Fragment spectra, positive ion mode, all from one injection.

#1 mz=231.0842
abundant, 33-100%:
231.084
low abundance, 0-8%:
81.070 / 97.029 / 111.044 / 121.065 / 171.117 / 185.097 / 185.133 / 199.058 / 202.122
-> C8H16NaO6+; most likely C8H16O6 as [M+Na]+. No structure assigned. RT 46 s.

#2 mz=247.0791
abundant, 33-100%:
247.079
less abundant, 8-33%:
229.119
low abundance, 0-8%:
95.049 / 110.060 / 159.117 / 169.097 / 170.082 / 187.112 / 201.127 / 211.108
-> Best ion formula, uncertain: C8H16NaO7+. A better scan would help confirm this. RT 49 s.

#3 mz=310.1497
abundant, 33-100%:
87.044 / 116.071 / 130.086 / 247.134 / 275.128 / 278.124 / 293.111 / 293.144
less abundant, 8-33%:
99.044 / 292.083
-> C12H24NO8+; most likely C12H23NO8 as [M+H]+. No structure assigned. (p = 0.87). RT 48 s.
Fragment ions: m/z 87.044 C4H7O2+; m/z 99.044 C5H7O2+; m/z 116.071 C5H10NO2+; m/z 130.086 C6H12NO2+; m/z 278.124 C11H20NO7+ loss of CH4O

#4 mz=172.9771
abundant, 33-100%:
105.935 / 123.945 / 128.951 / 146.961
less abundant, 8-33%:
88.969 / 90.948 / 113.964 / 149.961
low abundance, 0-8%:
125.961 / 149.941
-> Likely inorganic or metal-containing ion. (p = 0.80). RT 51 s.

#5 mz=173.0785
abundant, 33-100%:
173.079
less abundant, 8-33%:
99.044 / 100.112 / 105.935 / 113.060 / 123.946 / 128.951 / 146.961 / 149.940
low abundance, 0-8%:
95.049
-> Likely inorganic or metal-containing ion. A better scan would help confirm this. (p = 0.78). RT 46 s.

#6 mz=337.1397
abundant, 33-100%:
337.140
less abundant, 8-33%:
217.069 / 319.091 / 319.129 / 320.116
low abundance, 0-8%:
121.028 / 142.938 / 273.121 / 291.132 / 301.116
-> C16H21N2O6+; most likely C16H20N2O6 as [M+H]+. No structure assigned. (p = 0.72). RT 46 s.
Fragment ions: m/z 121.028 C7H5O2+; m/z 273.121 C12H19NO6+•; m/z 319.129 C16H19N2O5+ loss of H2O; m/z 337.140 precursor

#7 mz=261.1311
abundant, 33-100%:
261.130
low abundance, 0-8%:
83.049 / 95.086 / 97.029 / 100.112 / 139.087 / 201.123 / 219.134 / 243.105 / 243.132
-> Best ion formula, uncertain: C10H22NaO6+. A better scan would help confirm this. RT 45 s.

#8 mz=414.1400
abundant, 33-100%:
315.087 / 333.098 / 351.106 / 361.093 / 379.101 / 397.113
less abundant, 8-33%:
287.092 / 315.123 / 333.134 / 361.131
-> The ion is C18H24NO10+. (p = 0.96). RT 47 s.
Fragment ions: m/z 287.092 C16H15O5+; m/z 315.087 C17H15O6+ loss of CH9NO4; m/z 333.098 C17H17O7+ loss of CH7NO3; m/z 361.093 C18H17O8+ loss of 2 H2O + NH3; m/z 397.113 C18H21O10+ loss of NH3

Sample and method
Source given for the study: environmental samples
MS platform: Q Exactive
Study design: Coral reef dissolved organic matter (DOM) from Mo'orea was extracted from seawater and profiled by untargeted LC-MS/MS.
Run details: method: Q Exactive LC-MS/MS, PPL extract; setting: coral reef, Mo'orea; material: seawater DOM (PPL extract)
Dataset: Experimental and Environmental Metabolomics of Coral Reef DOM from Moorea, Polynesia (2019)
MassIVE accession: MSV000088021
